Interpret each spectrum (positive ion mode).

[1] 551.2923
#1 156.0769; 8 C6H10N3O2+
#2 197.1286; 66 C10H17N2O2+
#3 201.1233; 33 C9H17N2O3+
#4 251.1606; 9 C10H23N2O5+
#5 279.1341; 25 C14H19N2O4+
#6 283.1288; 15 C13H19N2O5+
#7 301.1396; 38 C13H21N2O6+
#8 319.2342; 10 C14H31N4O4+
#9 397.2450; 100
#10 398.2485; 13
#11 433.2657; 7 C19H37N4O7+
#12 451.2763; 22 C19H39N4O8+
#13 497.2615; 27 C23H37N4O8+ loss of 3 H2O
#14 551.2962; 11 C23H43N4O11+ precursor
ID: Likely formula C23H42N4O11 ([M+H]+, ion C23H43N4O11+). Elutes at 1.7 min.

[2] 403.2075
#1 128.1070; 12 C7H14NO+
#2 208.1335; 5 C12H18NO2+
#3 211.1441; 11 C11H19N2O2+
#4 223.1443; 12 C12H19N2O2+
#5 225.1599; 20 C12H21N2O2+
#6 229.1549; 6 C11H21N2O3+
#7 234.1125; 8
#8 251.1392; 14 C13H19N2O3+
#9 265.1548; 40 C14H21N2O3+
#10 267.1705; 36 C14H23N2O3+
#11 293.1497; 100 C15H21N2O4+
#12 294.1534; 10
#13 311.1604; 18 C15H23N2O5+ loss of C3H8O3
#14 346.1767; 6
ID: Likely formula C18H30N2O8 ([M+H]+, ion C18H31N2O8+). Elutes at 1.9 min.

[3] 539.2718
#1 201.1235; 10 C9H17N2O3+
#2 263.1391; 4 C14H19N2O3+
#3 264.1431; 3
#4 301.1395; 3
#5 439.2555; 100 C21H35N4O6+
#6 440.2585; 16
#7 539.2709; 22 C25H39N4O9+ precursor
ID: Tentative composition C25H39N4O9+. Another ion of the same compound would help confirm this. Elutes at 2.1 min.

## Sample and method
Organism or sample type: Chryseobacterium sp. OV705
Instrument: Q Exactive
This injection: strain: Chryseobacterium sp. OV705; medium: R2A; extract: methanol-water (1:1); method: C18 reverse phase, positive mode, Q Exactive; material: culture supernatant
Project: Populus trees 153 microbial isolates
